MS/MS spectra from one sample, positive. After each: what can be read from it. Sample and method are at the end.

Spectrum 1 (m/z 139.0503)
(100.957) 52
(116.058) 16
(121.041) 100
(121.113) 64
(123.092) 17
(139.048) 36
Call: Neutral losses: H2O to 121.041. Eluted at 437 s. Collision energy 15.

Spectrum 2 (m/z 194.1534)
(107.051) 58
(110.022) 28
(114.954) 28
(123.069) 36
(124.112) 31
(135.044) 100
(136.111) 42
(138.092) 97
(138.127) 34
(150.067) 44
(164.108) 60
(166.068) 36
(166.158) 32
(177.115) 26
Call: Best ion formula, uncertain: C12H20NO+. Some main peaks are unassigned, so the spectrum may be mixed. The spectrum may be mixed. Eluted at 438 s. Collision energy 15.

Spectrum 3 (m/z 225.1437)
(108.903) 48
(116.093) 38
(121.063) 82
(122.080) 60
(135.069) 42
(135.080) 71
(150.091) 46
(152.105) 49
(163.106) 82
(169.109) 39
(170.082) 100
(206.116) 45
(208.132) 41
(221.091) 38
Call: By mass alone: 122.080 C4H12NO3+. Eluted at 439 s. Collision energy 15.

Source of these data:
MS platform: Waters SYNAPT G2-S
